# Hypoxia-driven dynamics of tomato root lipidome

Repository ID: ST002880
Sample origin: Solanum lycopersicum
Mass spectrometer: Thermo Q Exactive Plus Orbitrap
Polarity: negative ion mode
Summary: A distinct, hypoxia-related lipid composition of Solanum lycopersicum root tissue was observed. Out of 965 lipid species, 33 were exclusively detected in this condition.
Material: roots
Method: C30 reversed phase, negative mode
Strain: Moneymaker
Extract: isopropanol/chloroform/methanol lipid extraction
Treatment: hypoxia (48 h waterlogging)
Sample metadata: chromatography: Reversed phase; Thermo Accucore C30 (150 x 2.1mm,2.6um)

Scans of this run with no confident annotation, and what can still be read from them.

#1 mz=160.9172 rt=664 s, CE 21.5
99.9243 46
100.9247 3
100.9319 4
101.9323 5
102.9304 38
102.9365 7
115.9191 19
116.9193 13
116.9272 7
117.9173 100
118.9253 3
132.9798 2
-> Likely inorganic or metal-containing ion. (p = 0.80) The spectrum may be mixed.

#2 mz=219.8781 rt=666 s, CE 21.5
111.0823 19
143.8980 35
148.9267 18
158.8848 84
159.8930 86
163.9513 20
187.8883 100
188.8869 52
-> Likely inorganic or metal-containing ion. (p = 0.80)

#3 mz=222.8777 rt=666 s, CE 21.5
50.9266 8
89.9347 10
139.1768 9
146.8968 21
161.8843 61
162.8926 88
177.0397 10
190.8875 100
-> Likely inorganic or metal-containing ion. (p = 0.80)

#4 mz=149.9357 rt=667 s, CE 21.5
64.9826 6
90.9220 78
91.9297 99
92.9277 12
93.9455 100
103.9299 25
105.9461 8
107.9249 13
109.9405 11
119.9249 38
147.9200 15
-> Likely inorganic or metal-containing ion. (p = 0.80)

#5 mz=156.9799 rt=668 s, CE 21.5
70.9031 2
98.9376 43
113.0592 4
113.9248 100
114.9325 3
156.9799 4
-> Likely inorganic or metal-containing ion. (p = 0.80)

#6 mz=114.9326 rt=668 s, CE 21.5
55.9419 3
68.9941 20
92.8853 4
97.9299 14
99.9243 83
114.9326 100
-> Likely inorganic or metal-containing ion. This scan alone may not settle the call. (p = 0.78)

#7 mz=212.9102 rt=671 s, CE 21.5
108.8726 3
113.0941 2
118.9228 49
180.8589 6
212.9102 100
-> Likely inorganic or metal-containing ion. This scan alone may not settle the call. (p = 0.78)

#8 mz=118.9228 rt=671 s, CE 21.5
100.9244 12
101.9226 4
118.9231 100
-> Likely inorganic or metal-containing ion. This scan alone may not settle the call. (p = 0.78) The spectrum may be mixed.

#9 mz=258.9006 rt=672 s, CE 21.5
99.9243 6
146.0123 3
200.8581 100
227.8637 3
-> Likely inorganic or metal-containing ion. (p = 0.65)

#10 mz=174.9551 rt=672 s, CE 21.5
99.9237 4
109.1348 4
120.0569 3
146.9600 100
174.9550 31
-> Likely inorganic or metal-containing ion. (p = 0.65)

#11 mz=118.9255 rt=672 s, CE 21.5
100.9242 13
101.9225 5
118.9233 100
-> Likely inorganic or metal-containing ion. This scan alone may not settle the call. (p = 0.78) The spectrum may be mixed.

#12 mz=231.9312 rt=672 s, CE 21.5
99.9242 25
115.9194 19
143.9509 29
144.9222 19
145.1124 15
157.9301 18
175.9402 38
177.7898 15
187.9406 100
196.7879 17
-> Likely inorganic or metal-containing ion. (p = 0.80)

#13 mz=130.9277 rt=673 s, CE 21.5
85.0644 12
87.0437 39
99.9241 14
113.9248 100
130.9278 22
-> Likely inorganic or metal-containing ion. (p = 0.80) The spectrum may be mixed.

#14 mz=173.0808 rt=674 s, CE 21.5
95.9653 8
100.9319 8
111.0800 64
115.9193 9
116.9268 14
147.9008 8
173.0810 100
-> Likely inorganic or metal-containing ion. This scan alone may not settle the call. (p = 0.78)

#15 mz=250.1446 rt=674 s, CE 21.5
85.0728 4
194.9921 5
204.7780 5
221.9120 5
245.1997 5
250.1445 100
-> Likely inorganic or metal-containing ion. This scan alone may not settle the call. (p = 0.78)

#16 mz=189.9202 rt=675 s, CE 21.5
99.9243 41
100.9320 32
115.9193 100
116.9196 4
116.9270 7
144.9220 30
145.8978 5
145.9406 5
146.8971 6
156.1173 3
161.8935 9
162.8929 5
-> Likely inorganic or metal-containing ion. (p = 0.80)
